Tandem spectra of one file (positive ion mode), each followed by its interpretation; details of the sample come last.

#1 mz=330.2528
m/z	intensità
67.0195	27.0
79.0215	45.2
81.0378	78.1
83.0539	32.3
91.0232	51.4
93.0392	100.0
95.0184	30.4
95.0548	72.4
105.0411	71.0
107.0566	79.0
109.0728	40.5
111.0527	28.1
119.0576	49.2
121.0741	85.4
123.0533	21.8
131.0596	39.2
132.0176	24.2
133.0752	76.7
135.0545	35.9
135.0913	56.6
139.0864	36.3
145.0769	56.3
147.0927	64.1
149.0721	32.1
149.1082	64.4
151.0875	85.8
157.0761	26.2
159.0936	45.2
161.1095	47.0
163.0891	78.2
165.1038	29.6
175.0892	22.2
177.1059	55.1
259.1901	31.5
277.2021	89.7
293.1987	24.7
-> Fragments with one fitting formula: 157.0761 C10H9N2+, 135.0913 C8H11N2+, 133.0752 C8H9N2+, 131.0596 C8H7N2+. Elutes at 4.5 min.

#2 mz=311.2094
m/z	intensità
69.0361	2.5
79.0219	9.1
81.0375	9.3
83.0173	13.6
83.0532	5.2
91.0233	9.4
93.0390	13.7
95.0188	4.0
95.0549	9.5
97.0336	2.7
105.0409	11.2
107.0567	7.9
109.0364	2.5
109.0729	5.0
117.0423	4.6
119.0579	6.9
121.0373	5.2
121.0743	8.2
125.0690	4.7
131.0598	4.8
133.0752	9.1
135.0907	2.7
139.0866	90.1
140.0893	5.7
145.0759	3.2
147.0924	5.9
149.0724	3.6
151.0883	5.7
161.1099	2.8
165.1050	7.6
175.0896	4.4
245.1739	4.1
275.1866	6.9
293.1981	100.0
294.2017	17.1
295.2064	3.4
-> Precursor loses H2O to 293.1981. Fragments with one fitting formula: 139.0866 C7H11N2O+, 133.0752 C8H9N2+. Candidate ion formulas, none certain: C15H27N4O3+ (50% of fragment height). Elutes at 4.8 min.

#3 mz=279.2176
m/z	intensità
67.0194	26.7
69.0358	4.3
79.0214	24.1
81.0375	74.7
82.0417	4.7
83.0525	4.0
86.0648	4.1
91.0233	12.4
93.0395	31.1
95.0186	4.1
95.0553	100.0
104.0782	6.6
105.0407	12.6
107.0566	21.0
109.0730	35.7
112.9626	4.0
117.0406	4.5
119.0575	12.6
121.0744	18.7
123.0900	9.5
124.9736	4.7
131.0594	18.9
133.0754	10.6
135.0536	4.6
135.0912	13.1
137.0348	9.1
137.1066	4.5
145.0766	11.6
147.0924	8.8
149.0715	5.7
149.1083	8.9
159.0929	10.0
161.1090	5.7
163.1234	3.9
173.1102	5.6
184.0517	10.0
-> Fragments with one fitting formula: 135.0912 C8H11N2+, 133.0754 C8H9N2+. Elutes at 4.9 min.

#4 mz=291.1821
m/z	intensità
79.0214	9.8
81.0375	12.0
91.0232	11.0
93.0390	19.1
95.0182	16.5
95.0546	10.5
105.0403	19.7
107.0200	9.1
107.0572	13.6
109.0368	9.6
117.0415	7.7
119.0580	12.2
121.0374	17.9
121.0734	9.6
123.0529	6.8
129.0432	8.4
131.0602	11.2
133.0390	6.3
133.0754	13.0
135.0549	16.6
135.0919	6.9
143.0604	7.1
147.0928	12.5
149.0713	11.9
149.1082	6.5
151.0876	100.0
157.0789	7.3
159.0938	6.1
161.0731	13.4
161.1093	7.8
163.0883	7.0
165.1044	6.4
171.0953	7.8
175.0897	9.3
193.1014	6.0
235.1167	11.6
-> Fragments with one fitting formula: 143.0604 C9H7N2+, 135.0919 C8H11N2+, 133.0754 C8H9N2+, 131.0602 C8H7N2+. Elutes at 4.7 min.

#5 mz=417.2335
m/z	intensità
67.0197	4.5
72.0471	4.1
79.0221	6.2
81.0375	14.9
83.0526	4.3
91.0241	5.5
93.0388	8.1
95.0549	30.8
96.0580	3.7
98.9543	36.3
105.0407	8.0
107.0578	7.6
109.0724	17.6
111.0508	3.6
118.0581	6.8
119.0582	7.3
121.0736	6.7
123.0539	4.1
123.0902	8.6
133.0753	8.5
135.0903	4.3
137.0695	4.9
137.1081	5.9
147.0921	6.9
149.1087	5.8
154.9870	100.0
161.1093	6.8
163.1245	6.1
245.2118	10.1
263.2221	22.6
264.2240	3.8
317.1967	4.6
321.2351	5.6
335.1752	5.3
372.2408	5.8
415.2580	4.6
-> Fragments with one fitting formula: 147.0921 C9H11N2+, 137.1081 C8H13N2+, 133.0753 C8H9N2+. Elutes at 5.1 min.

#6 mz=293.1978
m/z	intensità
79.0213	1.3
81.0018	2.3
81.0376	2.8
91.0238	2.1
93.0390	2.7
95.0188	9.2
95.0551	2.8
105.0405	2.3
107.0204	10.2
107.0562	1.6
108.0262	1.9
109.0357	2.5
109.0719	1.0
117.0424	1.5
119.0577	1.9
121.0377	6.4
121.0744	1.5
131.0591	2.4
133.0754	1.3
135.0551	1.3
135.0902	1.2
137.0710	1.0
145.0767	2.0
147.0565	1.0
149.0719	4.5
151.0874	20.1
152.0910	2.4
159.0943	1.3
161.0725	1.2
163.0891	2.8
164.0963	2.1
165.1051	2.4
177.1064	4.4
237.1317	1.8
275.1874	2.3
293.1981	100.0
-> Precursor loses H2O to 275.1874. Fragments with one fitting formula: 137.0710 C7H9N2O+, 133.0754 C8H9N2+. Elutes at 4.9 min.

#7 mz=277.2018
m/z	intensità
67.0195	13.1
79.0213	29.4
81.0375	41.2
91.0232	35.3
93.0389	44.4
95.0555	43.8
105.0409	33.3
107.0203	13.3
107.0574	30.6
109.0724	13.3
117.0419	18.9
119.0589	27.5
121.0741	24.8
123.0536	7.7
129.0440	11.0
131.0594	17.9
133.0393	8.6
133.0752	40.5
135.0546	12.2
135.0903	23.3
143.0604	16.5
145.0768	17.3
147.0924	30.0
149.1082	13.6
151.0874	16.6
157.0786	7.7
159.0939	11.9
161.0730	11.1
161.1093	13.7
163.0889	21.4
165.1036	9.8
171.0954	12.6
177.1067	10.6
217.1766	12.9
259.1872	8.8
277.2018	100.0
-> Fragments with one fitting formula: 133.0752 C8H9N2+. Elutes at 4.5 min.

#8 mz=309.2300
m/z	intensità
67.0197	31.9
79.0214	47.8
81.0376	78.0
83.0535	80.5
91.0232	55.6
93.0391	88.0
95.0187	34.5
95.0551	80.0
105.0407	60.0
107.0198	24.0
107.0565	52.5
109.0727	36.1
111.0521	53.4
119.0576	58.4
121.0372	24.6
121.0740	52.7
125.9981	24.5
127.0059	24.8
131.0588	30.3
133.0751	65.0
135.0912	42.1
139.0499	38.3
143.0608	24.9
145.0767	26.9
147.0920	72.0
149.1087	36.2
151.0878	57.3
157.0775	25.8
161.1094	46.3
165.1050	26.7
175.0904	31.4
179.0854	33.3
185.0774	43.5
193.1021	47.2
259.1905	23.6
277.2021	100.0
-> Precursor loses CH4O to 277.2021. Fragments with one fitting formula: 147.0920 C9H11N2+, 139.0499 C6H7N2O2+, 135.0912 C8H11N2+, 133.0751 C8H9N2+. Elutes at 4.7 min.

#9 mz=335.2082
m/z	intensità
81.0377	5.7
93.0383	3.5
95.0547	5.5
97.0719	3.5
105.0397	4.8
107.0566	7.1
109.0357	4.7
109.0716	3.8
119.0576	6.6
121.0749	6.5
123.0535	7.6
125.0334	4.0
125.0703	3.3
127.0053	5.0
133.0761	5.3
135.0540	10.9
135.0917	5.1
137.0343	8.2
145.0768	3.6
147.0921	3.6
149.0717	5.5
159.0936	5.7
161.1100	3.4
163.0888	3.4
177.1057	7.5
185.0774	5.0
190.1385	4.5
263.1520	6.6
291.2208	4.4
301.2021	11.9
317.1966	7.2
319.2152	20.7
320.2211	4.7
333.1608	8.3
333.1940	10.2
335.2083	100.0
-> Precursor loses H2O to 317.1966. Fragments with one fitting formula: 147.0921 C9H11N2+, 135.0917 C8H11N2+, 133.0761 C8H9N2+. Elutes at 4.4 min.

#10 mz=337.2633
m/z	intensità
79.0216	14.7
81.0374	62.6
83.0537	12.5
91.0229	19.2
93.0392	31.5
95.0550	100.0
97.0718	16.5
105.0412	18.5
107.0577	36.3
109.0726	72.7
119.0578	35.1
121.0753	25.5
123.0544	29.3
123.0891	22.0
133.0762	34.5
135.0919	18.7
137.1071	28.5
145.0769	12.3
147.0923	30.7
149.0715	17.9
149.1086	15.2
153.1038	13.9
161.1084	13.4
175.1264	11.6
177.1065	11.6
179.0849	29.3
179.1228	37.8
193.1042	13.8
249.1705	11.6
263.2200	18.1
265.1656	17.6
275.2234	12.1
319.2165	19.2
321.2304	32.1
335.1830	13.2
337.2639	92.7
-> Fragments with one fitting formula: 137.1071 C8H13N2+, 135.0919 C8H11N2+, 133.0762 C8H9N2+, 121.0753 C7H9N2+. Elutes at 5.0 min.

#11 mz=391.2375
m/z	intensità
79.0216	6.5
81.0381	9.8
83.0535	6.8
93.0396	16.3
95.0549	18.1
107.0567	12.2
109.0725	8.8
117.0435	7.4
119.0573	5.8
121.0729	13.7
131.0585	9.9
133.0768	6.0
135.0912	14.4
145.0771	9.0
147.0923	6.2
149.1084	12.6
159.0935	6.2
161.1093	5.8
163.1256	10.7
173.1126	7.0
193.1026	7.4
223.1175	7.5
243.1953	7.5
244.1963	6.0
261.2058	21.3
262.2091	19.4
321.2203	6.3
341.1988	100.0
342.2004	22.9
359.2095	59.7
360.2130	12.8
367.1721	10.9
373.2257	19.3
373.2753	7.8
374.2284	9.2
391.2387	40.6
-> Precursor loses H2O to 373.2257, CH4O to 359.2095. Fragments with one fitting formula: 135.0912 C8H11N2+. Elutes at 4.8 min.

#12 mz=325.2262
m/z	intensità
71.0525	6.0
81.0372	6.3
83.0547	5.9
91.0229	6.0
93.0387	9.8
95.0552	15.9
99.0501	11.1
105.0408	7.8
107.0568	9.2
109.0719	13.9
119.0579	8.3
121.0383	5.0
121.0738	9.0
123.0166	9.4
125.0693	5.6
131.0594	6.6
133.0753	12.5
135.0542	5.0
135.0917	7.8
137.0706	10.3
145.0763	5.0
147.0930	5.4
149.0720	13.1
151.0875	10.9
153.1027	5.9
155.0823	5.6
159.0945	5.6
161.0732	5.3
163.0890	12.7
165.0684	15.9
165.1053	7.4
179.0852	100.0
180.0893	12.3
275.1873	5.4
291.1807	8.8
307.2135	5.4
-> Fragments with one fitting formula: 153.1027 C8H13N2O+, 135.0917 C8H11N2+, 133.0753 C8H9N2+. Elutes at 4.9 min.

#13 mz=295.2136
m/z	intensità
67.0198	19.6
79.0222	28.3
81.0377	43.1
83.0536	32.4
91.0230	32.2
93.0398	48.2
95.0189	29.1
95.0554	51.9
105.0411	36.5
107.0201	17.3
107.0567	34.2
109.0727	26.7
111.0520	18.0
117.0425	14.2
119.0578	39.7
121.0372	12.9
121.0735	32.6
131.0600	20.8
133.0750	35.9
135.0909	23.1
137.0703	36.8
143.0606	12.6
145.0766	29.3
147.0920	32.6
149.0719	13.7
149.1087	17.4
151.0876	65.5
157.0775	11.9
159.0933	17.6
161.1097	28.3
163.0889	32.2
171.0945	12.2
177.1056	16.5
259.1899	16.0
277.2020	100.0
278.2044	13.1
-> Precursor loses H2O to 277.2020. Fragments with one fitting formula: 147.0920 C9H11N2+, 135.0909 C8H11N2+, 131.0600 C8H7N2+. Elutes at 4.4 min.

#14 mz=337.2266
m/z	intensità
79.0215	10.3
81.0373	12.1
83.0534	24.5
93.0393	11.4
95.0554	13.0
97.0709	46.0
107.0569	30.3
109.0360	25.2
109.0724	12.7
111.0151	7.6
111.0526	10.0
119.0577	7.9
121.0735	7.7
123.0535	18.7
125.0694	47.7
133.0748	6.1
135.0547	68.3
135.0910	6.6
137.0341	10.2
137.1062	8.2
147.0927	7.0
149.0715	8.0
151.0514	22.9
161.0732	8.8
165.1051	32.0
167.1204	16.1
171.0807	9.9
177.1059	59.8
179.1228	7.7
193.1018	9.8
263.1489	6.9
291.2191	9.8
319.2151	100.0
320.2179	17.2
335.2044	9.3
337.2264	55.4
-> Precursor loses H2O to 319.2151. Fragments with one fitting formula: 135.0910 C8H11N2+. Elutes at 4.7 min.

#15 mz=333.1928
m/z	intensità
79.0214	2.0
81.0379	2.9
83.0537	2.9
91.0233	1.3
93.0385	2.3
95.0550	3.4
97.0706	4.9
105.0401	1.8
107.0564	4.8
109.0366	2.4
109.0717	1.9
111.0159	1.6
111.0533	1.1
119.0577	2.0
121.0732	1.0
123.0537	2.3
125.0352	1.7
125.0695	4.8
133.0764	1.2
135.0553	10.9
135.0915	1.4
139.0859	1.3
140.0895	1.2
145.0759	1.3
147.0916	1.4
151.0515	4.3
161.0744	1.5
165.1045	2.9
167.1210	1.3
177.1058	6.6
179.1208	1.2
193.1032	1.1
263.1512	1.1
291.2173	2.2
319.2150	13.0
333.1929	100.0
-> Ion formula probably C17H25N4O3+. This scan alone may not settle the call. Elutes at 4.8 min.

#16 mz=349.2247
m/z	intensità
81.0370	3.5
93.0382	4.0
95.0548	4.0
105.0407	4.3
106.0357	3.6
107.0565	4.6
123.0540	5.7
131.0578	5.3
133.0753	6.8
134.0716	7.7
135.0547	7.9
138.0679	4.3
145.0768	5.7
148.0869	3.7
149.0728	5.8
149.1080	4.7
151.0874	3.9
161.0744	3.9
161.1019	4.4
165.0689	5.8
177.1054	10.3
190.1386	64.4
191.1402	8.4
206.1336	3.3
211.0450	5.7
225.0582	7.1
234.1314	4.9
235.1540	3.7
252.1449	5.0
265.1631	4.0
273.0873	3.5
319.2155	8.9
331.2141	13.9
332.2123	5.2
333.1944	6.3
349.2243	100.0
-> Precursor loses H2O to 331.2141. Fragments with one fitting formula: 133.0753 C8H9N2+. Elutes at 4.7 min.

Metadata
Organism: Aspropaxillus giganteus
Acquired on: impact HD
Extract: methanol
Material: mushroom fruiting body tissue
Setting: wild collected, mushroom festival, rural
Study: Mount Pisgah Mushrooms 2019 Samples
